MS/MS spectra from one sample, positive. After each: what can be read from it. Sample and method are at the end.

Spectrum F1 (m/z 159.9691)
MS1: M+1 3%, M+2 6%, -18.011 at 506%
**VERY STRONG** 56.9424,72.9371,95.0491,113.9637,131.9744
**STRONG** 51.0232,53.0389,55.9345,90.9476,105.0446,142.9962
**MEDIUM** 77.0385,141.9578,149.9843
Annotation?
Reads as iron adduct ion (FeC3H6NO3+). tR 171 s. Collision energy 57.

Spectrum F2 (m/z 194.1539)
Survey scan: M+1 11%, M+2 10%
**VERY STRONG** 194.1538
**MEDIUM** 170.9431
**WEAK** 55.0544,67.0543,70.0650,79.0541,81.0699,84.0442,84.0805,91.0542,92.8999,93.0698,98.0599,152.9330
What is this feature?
Likely formula C12H19NO ([M+H]+, ion C12H20NO+). tR 170 s. Collision energy 57.
Candidates for C12H19NO [M+H]+, with the chance of each: 1-azatricyclo[7.3.1.05,13]tridecan-2-one, O=C1CCC2CCCC3CCCN1C32, p=0.14; not listed, p=0.86
Annotated peaks: m/z 55.0544 C4H7+; m/z 67.0543 C5H7+; m/z 70.0650 C4H8N+; m/z 79.0541 C6H7+; m/z 81.0699 C6H9+; m/z 84.0442 C4H6NO+; m/z 84.0805 C5H10N+; m/z 91.0542 C7H7+; m/z 93.0698 C7H9+; m/z 98.0599 C5H8NO+ (loss of C7H12); m/z 194.1538 C12H20NO+ (precursor)

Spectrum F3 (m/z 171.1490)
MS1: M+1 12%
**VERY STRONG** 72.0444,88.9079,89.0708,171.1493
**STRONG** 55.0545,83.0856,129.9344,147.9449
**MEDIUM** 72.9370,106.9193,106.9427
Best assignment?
[M+H]+ of C9H18N2O, probably 3-Cyclohexyl-1,1-dimethylurea, CN(C)C(=O)NC1CCCCC1. tR 170 s. Collision energy 57.
Candidates for C9H18N2O [M+H]+, with the chance of each: 3-Cyclohexyl-1,1-dimethylurea, CN(C)C(=O)NC1CCCCC1, p=0.71; not listed, p=0.29
Annotated peaks: m/z 55.0545 C4H7+; m/z 72.0444 C3H6NO+ (loss of C6H13N); m/z 83.0856 C6H11+ from *C1CCCCC1; m/z 89.0708 C3H9N2O+ (loss of C6H10); m/z 171.1493 C9H19N2O+ (precursor)

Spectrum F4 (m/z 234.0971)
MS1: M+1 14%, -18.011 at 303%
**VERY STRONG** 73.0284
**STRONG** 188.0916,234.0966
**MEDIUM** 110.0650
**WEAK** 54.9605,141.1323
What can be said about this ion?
Ion formula probably C9H16NO6+. tR 170 s. Collision energy 57.
Annotated peaks: m/z 73.0284 C3H5O2+; m/z 188.0916 C8H14NO4+ (loss of CH2O2); m/z 234.0966 C9H16NO6+ (precursor)

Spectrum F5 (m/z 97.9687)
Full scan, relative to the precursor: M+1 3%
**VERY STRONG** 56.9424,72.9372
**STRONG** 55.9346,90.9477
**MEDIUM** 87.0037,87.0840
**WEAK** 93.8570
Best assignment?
Likely inorganic or metal-containing ion. tR 171 s. Collision energy 57.

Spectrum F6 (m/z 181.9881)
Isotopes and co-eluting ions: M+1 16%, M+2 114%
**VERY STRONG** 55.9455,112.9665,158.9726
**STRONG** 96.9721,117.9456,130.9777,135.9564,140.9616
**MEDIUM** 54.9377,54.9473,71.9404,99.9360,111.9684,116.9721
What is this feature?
Likely inorganic or metal-containing ion. tR 170 s. Collision energy 57.

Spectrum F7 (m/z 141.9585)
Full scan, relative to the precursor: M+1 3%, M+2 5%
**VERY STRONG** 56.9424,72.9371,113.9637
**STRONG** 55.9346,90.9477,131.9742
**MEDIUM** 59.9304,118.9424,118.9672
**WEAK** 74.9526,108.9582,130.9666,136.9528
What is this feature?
Likely inorganic or metal-containing ion. tR 169 s. Collision energy 57.

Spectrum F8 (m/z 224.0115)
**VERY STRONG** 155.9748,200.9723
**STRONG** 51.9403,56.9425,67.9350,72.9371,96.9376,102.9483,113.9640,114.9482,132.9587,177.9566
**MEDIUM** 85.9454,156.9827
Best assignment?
Likely inorganic or metal-containing ion. The spectrum may be mixed. tR 170 s. Collision energy 57.

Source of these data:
Instrument: Thermo Q Exactive HF hybrid Orbitrap
This injection: run type: blank
Project: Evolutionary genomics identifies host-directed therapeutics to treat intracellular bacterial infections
